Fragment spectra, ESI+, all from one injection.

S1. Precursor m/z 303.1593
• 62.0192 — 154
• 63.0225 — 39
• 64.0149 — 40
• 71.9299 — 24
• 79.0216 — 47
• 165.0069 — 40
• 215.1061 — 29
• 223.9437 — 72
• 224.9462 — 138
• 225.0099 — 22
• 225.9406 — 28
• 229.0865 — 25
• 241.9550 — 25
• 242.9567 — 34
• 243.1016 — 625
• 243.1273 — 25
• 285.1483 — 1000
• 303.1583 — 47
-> C18H23O4+; most likely C18H22O4 as [M+H]+. No structure assigned. (p = 0.90).
Fragment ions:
- 243.1016 C15H15O3+ (C3H8O lost)
- 285.1483 C18H21O3+ (H2O lost)
- 303.1583 precursor

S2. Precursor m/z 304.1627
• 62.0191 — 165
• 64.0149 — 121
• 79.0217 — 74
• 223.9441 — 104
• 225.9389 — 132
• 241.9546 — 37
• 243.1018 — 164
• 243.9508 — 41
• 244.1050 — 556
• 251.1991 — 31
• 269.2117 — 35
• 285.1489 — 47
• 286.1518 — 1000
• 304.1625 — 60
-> Composition C18H23O4+; not identified further. What was isolated is the M+1 isotope of that ion.

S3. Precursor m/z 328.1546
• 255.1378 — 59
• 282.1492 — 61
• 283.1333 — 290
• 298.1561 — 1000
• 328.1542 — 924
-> Ion formula probably C19H22NO4+.

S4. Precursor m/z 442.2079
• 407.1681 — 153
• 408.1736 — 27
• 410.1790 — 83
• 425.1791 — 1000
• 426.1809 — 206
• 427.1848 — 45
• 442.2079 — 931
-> Composition C21H32NO9+; not identified further. A better scan would help confirm this.

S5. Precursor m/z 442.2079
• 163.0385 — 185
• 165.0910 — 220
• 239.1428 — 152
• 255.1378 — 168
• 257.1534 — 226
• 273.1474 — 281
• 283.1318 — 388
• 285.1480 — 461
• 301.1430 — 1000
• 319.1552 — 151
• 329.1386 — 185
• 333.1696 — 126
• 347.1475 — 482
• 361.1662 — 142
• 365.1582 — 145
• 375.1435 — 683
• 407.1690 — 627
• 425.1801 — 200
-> C21H32NO9+; most likely C21H28O9 as [M+NH4]+. No structure assigned. (p = 0.86).
Fragment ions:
- 163.0385 C9H7O3+
- 165.0910 C10H13O2+
- 239.1428 C17H19O+
- 257.1534 C17H21O2+
- 285.1480 C18H21O3+
- 301.1430 C18H21O4+
- 329.1386 C19H21O5+
- 333.1696 C19H25O5+
- 375.1435 C20H23O7+ (CH9NO2 lost)
- 407.1690 C21H27O8+ (H2O + NH3 lost)
- 425.1801 C21H29O9+ (NH3 lost)

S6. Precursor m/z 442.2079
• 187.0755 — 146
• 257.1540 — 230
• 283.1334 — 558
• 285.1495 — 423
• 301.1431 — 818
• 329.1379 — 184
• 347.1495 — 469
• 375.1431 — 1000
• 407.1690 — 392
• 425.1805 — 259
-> C21H32NO9+; most likely C21H28O9 as [M+NH4]+. No structure assigned. (p = 0.85).
Fragment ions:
- 187.0755 C12H11O2+
- 257.1540 C17H21O2+
- 283.1334 C18H19O3+
- 285.1495 C18H21O3+
- 301.1431 C18H21O4+
- 329.1379 C19H21O5+
- 347.1495 C19H23O6+ (C2H9NO3 lost)
- 375.1431 C20H23O7+ (CH9NO2 lost)
- 407.1690 C21H27O8+ (H2O + NH3 lost)
- 425.1805 C21H29O9+ (NH3 lost)

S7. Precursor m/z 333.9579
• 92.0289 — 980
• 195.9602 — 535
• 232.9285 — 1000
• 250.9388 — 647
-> Likely inorganic or metal-containing ion. (p = 0.80).

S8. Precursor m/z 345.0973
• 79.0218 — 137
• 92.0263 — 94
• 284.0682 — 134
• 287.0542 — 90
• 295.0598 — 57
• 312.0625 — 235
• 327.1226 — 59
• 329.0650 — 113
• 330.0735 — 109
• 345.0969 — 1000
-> [M+H]+ of C18H16O7; a weak lead is santin, COc1ccc(-c2oc3cc(O)c(OC)c(O)c3c(=O)c2OC)cc1 or something close to it. Class: Flavonoids. (p = 0.64).
Fragment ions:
- 92.0263 C6H4O+•
- 284.0682 C16H12O5+•
- 287.0542 C15H11O6+ (C3H6O lost)
- 295.0598 C17H11O5+ (CH6O2 lost)
- 312.0625 C17H12O6+•
- 329.0650 C17H13O7+ (CH4 lost)
- 330.0735 C17H14O7+•
- 345.0969 precursor

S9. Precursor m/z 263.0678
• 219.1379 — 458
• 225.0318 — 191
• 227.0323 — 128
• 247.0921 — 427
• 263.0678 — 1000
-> Ion formula probably C15H12NaO3+.

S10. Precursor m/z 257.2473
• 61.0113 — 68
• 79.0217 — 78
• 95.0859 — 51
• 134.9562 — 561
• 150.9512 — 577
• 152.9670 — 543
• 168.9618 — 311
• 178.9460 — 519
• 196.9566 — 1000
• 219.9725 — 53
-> Ion formula probably C16H33O2+. Another ion of the same compound would help confirm this. Some main peaks are unassigned, so the spectrum may be mixed.

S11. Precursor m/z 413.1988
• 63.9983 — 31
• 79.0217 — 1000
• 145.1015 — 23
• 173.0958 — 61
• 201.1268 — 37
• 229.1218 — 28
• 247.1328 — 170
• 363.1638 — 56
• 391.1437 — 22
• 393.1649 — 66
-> Ranked ion formulas (unconfirmed): C21H33O6S+ (score 0.83, explains 71%). The first would be C21H32O6S as [M+H]+. If C21H33O6S+: peaks explained: 247.1328 C15H19O3+, 173.0958 C12H13O+, 79.0217 C2H7OS+. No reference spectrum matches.

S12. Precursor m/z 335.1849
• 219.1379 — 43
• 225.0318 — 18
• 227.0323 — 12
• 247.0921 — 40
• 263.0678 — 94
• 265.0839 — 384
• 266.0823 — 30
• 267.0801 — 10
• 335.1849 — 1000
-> Composition C19H27O5+; not identified further. A better scan would help confirm this.

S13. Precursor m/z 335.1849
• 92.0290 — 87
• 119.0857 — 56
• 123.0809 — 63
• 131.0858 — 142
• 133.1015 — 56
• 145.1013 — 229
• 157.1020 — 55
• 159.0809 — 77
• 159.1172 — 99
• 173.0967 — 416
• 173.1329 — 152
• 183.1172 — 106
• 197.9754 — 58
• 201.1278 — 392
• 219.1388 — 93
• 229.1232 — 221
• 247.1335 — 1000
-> [M+H]+ of C19H26O5; a weak lead is Arnicolide C, CC(C)C(=O)OC1C2C(CC(C)C3C=CC(=O)C31C)OC(=O)C2C or something close to it. Class: Prenol lipids. (p = 0.61).
Structure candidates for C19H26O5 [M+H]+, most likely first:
- Arnicolide C, CC(C)C(=O)OC1C2C(CC(C)C3C=CC(=O)C31C)OC(=O)C2C (0.44)
- CC1=C2CC3OC3(C)C2C2OC(=O)C(C)C2C(OC(=O)C(C)C)C1 (0.04)
- not listed (0.52)
Fragment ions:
- 119.0857 C9H11+
- 123.0809 C8H11O+
- 131.0858 C10H11+
- 133.1015 C10H13+
- 145.1013 C11H13+
- 157.1020 C12H13+
- 159.0809 C11H11O+
- 159.1172 C12H15+
- 173.0967 C12H13O+
- 173.1329 C13H17+
- 183.1172 C14H15+
- 201.1278 C14H17O+
- 219.1388 C14H19O2+
- 229.1232 C15H17O2+
- 247.1335 C15H19O3+ (C4H8O2 lost)

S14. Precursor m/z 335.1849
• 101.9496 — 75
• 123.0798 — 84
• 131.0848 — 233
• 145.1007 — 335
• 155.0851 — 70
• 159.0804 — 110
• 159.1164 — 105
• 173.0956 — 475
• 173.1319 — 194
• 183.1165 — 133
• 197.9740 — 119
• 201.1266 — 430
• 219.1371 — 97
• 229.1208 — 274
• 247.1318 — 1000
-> Composition C19H27O5+; not identified further. Class: Prenol lipids. (p = 1.00).
Fragment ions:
- 123.0798 C8H11O+
- 131.0848 C10H11+
- 145.1007 C11H13+
- 155.0851 C12H11+
- 159.0804 C11H11O+
- 159.1164 C12H15+
- 173.0956 C12H13O+
- 173.1319 C13H17+
- 183.1165 C14H15+
- 201.1266 C14H17O+
- 219.1371 C14H19O2+

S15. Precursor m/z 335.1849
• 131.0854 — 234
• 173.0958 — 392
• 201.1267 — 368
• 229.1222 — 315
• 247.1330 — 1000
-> [M+H]+ of C19H26O5; a weak lead is Arnicolide C, CC(C)C(=O)OC1C2C(CC(C)C3C=CC(=O)C31C)OC(=O)C2C or something close to it. Class: Prenol lipids. (p = 0.60).
Structure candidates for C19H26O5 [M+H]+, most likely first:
- Arnicolide C, CC(C)C(=O)OC1C2C(CC(C)C3C=CC(=O)C31C)OC(=O)C2C (0.43)
- CC1=C2CC3OC3(C)C2C2OC(=O)C(C)C2C(OC(=O)C(C)C)C1 (0.04)
- not listed (0.53)
Fragment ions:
- 131.0854 C10H11+
- 173.0958 C12H13O+
- 201.1267 C14H17O+
- 229.1222 C15H17O2+
- 247.1330 C15H19O3+ (C4H8O2 lost)

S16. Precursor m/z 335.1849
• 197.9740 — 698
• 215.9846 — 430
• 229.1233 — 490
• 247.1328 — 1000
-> C19H27O5+; most likely C19H26O5 as [M+H]+. No structure assigned. Class: Prenol lipids. (p = 0.71).
Structure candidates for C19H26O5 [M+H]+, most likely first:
- Cc1coc2c1C(OC(=O)C(C)C)C1(C)C(C)CCC(O)C1C2=O (0.26)
- Cc1coc2c1C(OC(=O)C(C)C)C1(C)C(CCCC1(C)O)C2=O (0.04)
- not listed (0.70)
Fragment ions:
- 229.1233 C15H17O2+
- 247.1328 C15H19O3+ (C4H8O2 lost)
